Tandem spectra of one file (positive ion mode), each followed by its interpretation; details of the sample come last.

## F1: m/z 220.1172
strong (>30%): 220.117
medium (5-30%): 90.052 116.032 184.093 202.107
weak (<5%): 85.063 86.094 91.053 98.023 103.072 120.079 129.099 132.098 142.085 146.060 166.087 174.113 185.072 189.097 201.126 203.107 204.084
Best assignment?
The ion is C9H18NO5+. This scan alone may not settle the call. Retention 104 s.

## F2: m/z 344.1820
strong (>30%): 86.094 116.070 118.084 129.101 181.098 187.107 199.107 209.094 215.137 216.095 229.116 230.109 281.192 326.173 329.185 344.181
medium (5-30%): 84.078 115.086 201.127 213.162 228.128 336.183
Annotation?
The ion is C15H26N3O6+. This scan alone may not settle the call. Retention 107 s.

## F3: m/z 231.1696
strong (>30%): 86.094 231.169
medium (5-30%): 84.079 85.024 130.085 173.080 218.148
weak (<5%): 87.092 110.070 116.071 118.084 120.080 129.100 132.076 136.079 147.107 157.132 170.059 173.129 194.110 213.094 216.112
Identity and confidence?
The ion is C11H23N2O3+. This scan alone may not settle the call. Retention 107 s.

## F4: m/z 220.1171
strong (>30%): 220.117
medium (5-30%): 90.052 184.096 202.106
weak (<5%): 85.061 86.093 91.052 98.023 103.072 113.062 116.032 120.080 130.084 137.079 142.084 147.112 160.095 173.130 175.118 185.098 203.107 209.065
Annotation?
The ion is C9H18NO5+. This scan alone may not settle the call. Retention 105 s.

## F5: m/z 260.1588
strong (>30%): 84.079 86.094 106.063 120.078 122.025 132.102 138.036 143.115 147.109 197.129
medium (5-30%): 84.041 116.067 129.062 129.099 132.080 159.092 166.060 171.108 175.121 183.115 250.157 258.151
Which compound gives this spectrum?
Tentative composition C11H22N3O4+. This scan alone may not settle the call. Retention 106 s.

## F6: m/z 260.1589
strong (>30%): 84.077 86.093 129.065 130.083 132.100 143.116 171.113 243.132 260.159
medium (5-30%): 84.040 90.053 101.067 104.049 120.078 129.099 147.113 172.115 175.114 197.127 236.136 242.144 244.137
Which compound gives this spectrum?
Tentative composition C11H22N3O4+. This scan alone may not settle the call. Retention 104 s.

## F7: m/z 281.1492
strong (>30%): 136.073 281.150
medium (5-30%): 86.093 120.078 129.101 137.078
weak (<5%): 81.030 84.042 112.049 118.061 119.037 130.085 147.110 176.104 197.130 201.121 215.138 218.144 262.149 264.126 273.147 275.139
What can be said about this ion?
[M+H]+ of C14H20N2O4; probably Tyrosyl-Valine, CC(C)C(NC(=O)C(N)Cc1ccc(O)cc1)C(=O)O or a near isomer. Confidence 0.80. Retention 106 s.
Possible structures for C14H20N2O4 [M+H]+ (probability): Tyrosyl-Valine, CC(C)C(NC(=O)C(N)Cc1ccc(O)cc1)C(=O)O, p=0.80; something else, p=0.20
Peaks: 281.150 = C14H21N2O4+ (precursor); 201.121 = C9H17N2O3+ (C5H4O lost); 130.085 = C6H12NO2+; 129.101 = C6H13N2O+

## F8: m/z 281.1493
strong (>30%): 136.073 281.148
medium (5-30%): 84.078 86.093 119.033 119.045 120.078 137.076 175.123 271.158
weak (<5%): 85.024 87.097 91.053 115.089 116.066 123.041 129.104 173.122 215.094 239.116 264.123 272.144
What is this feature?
The ion is C14H21N2O4+. This scan alone may not settle the call. Retention 105 s.

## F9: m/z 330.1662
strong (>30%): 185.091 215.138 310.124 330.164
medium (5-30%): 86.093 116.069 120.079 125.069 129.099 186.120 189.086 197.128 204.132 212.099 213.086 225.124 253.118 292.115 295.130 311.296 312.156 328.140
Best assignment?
Tentative composition C14H24N3O6+. This scan alone may not settle the call. Retention 103 s.

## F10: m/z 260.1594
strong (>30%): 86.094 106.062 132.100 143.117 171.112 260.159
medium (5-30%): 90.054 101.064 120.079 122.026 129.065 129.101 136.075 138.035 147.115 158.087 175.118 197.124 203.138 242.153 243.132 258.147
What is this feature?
Likely formula C11H21N3O4 ([M+H]+, ion C11H22N3O4+). Confidence 0.85. Retention 105 s.
Peaks: 260.159 = C11H22N3O4+ (precursor); 243.132 = C11H19N2O4+ (NH3 lost); 203.138 = C9H19N2O3+ (C2H3NO lost); 171.112 = C8H15N2O2+ (C3H7NO2 lost); 143.117 = C7H15N2O+; 136.075 = C8H10NO+; 132.100 = C6H14NO2+; 129.101 = C6H13N2O+; 129.065 = C5H9N2O2+; 90.054 = C3H8NO2+

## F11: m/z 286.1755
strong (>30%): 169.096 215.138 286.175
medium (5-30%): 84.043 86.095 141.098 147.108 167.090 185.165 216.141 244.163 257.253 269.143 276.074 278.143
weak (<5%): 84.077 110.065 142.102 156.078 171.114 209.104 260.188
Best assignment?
Tentative composition C13H24N3O4+. Confidence 0.59. Retention 104 s.
Possible structures for C13H23N3O4 [M+H]+ (probability): Ala-Pro-Val, CC(N)C(=O)N1CCCC1C(=O)NC(C(=O)O)C(C)C, p=0.08; CNCC(=O)N1CCCC1C(=O)NC(C(=O)O)C(C)C (in silico), p=0.04; CC1NC(=O)C(CCCN)NC(=O)C(C(C)C)OC1=O (in silico), p=0.03; something else, p=0.85
Peaks: 286.175 = C13H24N3O4+ (precursor); 244.163 = C11H22N3O3+ (C2H2O lost); 215.138 = C10H19N2O3+ (C3H5NO lost); 185.165 = C10H21N2O+; 169.096 = C8H13N2O2+

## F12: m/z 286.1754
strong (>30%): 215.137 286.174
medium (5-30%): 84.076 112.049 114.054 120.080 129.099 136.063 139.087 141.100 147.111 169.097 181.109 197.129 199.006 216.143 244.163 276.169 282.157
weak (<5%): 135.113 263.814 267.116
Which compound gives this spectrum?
Likely formula C13H23N3O4 ([M+H]+, ion C13H24N3O4+). Confidence 0.73. Retention 103 s.
Possible structures for C13H23N3O4 [M+H]+ (probability): Ala-Pro-Val, CC(N)C(=O)N1CCCC1C(=O)NC(C(=O)O)C(C)C, p=0.24; something else, p=0.76
Peaks: 286.174 = C13H24N3O4+ (precursor); 244.163 = C11H22N3O3+ (C2H2O lost); 215.137 = C10H19N2O3+ (C3H5NO lost); 169.097 = C8H13N2O2+; 147.111 = C6H15N2O2+; 120.080 = C8H10N+; 114.054 = C5H8NO2+; 112.049 = C4H6N3O+

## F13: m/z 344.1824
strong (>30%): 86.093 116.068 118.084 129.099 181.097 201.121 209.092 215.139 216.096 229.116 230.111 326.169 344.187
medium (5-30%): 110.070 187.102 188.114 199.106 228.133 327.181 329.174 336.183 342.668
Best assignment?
Losses from the precursor: H2O to 326.169, C5H7NO3 to 215.139. Low-mass fragments fit 110.070 C5H8N3+. Retention 105 s.

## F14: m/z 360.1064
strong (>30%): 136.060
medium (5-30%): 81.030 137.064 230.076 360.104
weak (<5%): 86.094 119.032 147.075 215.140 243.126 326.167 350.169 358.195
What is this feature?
Likely formula C12H18N5O6P ([M+H]+, ion C12H19N5O6P+). Retention 103 s.

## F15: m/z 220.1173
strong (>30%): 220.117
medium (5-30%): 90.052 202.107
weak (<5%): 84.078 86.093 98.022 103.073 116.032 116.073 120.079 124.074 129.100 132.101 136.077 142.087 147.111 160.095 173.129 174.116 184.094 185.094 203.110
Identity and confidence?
The ion is C9H18NO5+. This scan alone may not settle the call. Retention 106 s.

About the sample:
Organism: Mus musculus
MS platform: maXis
Sample: extract: ethanol-water (9:1); treatment: high-fat diet; health: NASH, HCC, no IgA; strain: C57Bl/6; genotype: Iga knockout; method: reverse phase C18, ESI positive, maXis Impact HD; antibiotics: none; material: feces; time: 11 months
Data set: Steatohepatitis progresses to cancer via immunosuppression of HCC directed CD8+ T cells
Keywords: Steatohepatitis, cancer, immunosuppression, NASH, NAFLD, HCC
